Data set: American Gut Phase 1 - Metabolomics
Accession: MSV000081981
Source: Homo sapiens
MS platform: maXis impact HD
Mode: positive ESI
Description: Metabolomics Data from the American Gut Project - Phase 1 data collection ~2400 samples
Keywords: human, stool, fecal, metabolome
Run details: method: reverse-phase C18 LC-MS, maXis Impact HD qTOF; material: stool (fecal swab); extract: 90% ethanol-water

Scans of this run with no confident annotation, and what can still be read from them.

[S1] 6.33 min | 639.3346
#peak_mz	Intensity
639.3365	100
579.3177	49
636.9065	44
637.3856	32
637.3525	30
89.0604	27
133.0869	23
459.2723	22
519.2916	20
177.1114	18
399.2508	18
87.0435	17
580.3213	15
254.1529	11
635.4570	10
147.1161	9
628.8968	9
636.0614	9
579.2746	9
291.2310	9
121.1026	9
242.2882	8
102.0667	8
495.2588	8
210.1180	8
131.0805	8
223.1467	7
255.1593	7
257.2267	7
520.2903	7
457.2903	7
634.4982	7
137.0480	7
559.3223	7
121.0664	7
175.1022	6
Ion formula probably C31H52NaO12+. A better scan would help confirm this.

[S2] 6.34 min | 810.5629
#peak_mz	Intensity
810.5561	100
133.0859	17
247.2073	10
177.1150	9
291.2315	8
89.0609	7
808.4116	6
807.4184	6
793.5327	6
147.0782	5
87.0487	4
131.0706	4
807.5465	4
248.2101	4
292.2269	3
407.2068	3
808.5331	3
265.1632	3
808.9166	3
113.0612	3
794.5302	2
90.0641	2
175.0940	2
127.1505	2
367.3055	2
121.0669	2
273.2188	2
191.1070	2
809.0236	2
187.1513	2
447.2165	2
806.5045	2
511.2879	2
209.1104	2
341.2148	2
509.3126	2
Ion formula probably C41H80NO14+. A better scan would help confirm this.

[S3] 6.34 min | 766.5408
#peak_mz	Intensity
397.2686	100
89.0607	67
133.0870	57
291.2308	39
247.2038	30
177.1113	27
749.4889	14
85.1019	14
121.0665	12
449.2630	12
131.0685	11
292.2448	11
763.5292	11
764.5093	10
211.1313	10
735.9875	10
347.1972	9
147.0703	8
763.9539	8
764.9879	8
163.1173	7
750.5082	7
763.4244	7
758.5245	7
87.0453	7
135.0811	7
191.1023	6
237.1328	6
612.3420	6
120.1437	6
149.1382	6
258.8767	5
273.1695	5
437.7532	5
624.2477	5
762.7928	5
Low-mass fragments fit 135.0811 C9H11O+, 85.1019 C6H13+.

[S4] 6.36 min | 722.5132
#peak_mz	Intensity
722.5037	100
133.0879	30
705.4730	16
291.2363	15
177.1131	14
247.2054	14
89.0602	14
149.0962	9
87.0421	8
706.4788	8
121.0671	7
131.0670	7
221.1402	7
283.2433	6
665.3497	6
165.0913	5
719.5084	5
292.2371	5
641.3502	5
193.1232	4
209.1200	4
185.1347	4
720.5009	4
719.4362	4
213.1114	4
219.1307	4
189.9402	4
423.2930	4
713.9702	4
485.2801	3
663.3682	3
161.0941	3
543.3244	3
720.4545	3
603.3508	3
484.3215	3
Low-mass fragments fit 149.0962 C10H13O+, 89.0602 C4H9O2+. Often a marker: 89.0602 (polyethylene glycol unit); isomers are possible.

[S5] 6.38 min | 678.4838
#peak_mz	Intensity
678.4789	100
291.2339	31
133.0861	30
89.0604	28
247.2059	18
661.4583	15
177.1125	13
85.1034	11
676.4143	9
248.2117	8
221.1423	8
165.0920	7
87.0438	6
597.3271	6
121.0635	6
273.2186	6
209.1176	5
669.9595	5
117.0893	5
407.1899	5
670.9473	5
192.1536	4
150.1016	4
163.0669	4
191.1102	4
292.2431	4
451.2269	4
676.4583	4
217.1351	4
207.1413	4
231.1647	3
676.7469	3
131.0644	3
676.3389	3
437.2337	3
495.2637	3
Mass differences fit NH3 to 661.4583. Low-mass fragments fit 150.1016 C8H12N3+, 89.0604 C4H9O2+, 87.0438 C4H7O2+. Often a marker: 89.0604 (polyethylene glycol unit); isomers are possible.

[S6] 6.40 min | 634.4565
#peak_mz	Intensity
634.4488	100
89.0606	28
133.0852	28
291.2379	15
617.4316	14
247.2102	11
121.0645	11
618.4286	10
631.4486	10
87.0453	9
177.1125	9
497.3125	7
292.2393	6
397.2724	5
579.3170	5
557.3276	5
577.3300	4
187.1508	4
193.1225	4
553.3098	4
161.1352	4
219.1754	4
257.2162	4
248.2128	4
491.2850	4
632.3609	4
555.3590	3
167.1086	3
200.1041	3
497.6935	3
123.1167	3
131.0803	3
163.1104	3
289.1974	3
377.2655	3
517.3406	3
The ion is C33H64NO10+. A better scan would help confirm this.

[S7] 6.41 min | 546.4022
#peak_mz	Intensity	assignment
546.3993	100	C29H56NO8+ (precursor)
529.3740	91	C29H53O8+ (NH3 lost)
89.0607	34
403.2331	26	C20H35O8+
291.2307	24	C19H31O2+
530.3771	23
133.0862	21
247.2083	17
165.0918	15
335.2604	14
85.1018	13	C6H13+
177.1171	13
411.2731	10
471.2874	9
121.0661	9
231.2040	7
531.3825	6
412.2741	6
221.1362	5
351.2497	5
209.1136	5
409.2936	5
289.1566	5	C21H21O+
273.2220	5	C19H29O+
469.3113	5
80.0551	5
485.3569	5
254.1492	4
147.0813	4
290.2627	4
283.1745	4	C12H27O7+
271.2458	4
404.2345	4
472.3041	4
543.3399	4
468.2992	4
C29H56NO8+; most likely C29H52O8 as [M+NH4]+. No structure assigned. A better scan would help confirm this.
Candidates for C29H52O8 [M+NH4]+, with the chance of each: 31% CCCCCCCCCc1ccc(OCCOCCOCCOCCOCCOCCOCCO)cc1 | 4% CCCCCCCCCc1ccccc1OCCOCCOCCOCCOCCOCCOCCO | 65% not listed

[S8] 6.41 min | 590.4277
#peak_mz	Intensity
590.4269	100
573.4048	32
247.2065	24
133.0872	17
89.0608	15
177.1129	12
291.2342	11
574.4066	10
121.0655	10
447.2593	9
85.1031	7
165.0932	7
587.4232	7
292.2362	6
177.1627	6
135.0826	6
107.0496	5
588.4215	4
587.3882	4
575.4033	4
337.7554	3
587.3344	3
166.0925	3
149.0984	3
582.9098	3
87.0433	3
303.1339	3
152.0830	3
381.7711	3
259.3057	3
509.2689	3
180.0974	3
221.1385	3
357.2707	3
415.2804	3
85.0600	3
The ion is C31H60NO9+. A better scan would help confirm this.

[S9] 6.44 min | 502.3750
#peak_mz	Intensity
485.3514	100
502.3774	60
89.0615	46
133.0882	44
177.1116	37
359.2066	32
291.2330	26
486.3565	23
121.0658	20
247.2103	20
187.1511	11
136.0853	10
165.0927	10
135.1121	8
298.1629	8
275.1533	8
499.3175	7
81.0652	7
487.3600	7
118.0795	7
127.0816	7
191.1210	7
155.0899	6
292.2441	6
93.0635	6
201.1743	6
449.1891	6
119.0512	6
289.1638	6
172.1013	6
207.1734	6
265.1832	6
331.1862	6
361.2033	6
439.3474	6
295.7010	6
Low-mass fragments fit 135.1121 C5H15N2O2+.

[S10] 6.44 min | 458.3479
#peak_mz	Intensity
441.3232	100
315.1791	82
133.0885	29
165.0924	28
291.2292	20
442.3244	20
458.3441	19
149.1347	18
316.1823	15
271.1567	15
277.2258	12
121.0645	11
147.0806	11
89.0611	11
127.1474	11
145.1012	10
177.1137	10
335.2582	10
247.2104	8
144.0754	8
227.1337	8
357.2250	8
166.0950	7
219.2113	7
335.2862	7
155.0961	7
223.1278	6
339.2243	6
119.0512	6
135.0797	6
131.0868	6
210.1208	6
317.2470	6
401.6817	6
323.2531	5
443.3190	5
The ion is C25H48NO6+. A better scan would help confirm this.

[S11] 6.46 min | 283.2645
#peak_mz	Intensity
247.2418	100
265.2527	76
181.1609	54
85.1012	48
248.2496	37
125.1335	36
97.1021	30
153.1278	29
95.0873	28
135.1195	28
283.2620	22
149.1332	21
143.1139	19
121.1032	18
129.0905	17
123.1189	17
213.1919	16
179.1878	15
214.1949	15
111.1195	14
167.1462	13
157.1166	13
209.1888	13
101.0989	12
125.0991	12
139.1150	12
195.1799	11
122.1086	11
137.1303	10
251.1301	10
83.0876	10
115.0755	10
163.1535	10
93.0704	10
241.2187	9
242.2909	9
The ion is C18H35O2+. A better scan would help confirm this.

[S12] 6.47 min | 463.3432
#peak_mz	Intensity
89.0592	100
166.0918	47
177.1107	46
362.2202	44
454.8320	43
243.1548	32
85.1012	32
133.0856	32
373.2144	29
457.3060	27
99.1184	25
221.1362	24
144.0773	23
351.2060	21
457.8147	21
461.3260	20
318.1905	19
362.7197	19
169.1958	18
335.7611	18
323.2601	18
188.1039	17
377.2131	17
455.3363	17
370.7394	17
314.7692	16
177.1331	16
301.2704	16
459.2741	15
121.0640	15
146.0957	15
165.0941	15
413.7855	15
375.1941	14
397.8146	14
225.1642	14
Ion formula probably C28H47O5+.

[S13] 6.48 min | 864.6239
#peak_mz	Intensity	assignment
864.6248	100	C42H90NO16+ (precursor)
89.0606	18
133.0861	14
177.1114	9	C8H17O4+
117.0913	5	C6H13O2+
847.5967	4	C42H87O16+ (NH3 lost)
169.1936	4
87.0436	3	C4H7O2+
85.1011	3	C6H13+
848.6181	2
221.1377	2	C10H21O5+
271.2050	2	C19H27O+
175.0942	2
90.0662	2
862.4781	2
787.4189	2
213.2263	2
167.1822	2
829.8426	2
809.3840	2
860.5624	2
83.9569	1
99.1157	1	C7H15+
265.2074	1
113.0615	1
301.2724	1	C18H37O3+
371.1871	1
178.1186	1
801.0374	1
127.1500	1
600.6579	1
135.1169	1	C10H15+
219.1137	1
357.2154	1
779.3900	1
681.3701	1
Ion formula probably C42H90NO16+. A better scan would help confirm this.

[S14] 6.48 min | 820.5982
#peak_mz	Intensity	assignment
820.6002	100	C40H86NO15+ (precursor)
89.0611	41
133.0851	38
177.1128	17	C8H17O4+
85.1017	9	C6H13+
221.1415	8	C13H19NO2+•
803.5574	8
804.5746	6
113.1310	5
257.2523	4
169.1965	4
213.2272	4
764.3751	4
703.3654	4
404.4542	4
763.3660	3
278.2197	3
523.2946	3
341.2060	3
131.0708	3	C6H11O3+
301.2743	3	C18H37O3+
816.5219	3
817.5141	3
818.4525	3
128.1366	3
283.2133	3
710.3862	3
134.1025	2
239.1921	2
584.4539	2
802.5667	2
643.3409	2
697.4437	2
779.1971	2
283.1783	2
681.3591	2
C40H86NO15+; most likely C40H82O15 as [M+NH4]+. No structure assigned. A better scan would help confirm this.
Candidates for C40H82O15 [M+NH4]+, with the chance of each: 24% CCCCCCCCCCCCOCCOCCOCCOCCOCCOCCOCCOCCOCCOCCOCCOCCOCCOCCO | 10% CCCCCCOCCOCCOCCOCCOCCOCCOCCOCCOCCOCCOCCOCCOCCOCCOCCCCCC | 66% not listed

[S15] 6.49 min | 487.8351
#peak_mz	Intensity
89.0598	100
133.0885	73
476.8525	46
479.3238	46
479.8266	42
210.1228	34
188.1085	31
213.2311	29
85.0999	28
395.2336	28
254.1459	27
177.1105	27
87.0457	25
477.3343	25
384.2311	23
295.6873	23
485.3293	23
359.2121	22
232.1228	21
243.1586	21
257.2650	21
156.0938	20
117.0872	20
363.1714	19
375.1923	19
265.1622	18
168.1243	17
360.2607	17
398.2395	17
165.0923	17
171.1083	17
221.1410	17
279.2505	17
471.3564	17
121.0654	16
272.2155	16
Low-mass fragments fit 121.0654 C8H9O+, 89.0598 C4H9O2+. Often a marker: 89.0598 (polyethylene glycol unit); isomers are possible.

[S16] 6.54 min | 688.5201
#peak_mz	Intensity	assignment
688.5195	100	C34H74NO12+ (precursor)
671.4936	12	C34H71O12+ (NH3 lost)
133.0862	12
89.0606	10
672.4956	5
177.1133	5
301.2748	3	C18H37O3+
169.1969	3
85.1016	2	C6H13+
134.0891	1
175.0974	1
257.2478	1	C16H33O2+
178.1170	1
99.1178	1
87.0436	1	C4H7O2+
221.1349	1
131.0725	1
503.3139	1
398.2422	1
213.2222	1
265.1569	1	C19H21O+
214.2298	1
685.5155	1
627.3594	1
117.0917	1	C6H13O2+
377.7434	1
685.4587	1
671.4233	1
629.2981	1
504.3028	1	C21H46NO12+
327.2035	1
107.0721	1
345.3007	1	C20H41O4+
103.0760	1	C5H11O2+
135.1026	1
Tentatively CCCCCCCCCCCCOCCOCCOCCOCCOCCOCCOCCOCCOCCOCCOCCO or a related isomer (C34H70O12, [M+NH4]+). Class: Organooxygen compounds. A better scan would help confirm this.
Candidates for C34H70O12 [M+NH4]+, with the chance of each: 31% CCCCCCCCCCCCOCCOCCOCCOCCOCCOCCOCCOCCOCCOCCOCCO | 8% CCCCCCOCCOCCOCCOCCOCCOCCOCCOCCOCCOCCOCCOCCCCCC | 3% CCCCCCCCCOCCOCCOCCOCCOCCOCCOCCOCCOCCOCCOCCOCCC | 3% CCCCCCCOCCOCCOCCOCCOCCOCCOCCOCCOCCOCCOCCOCCCCC | 55% not listed
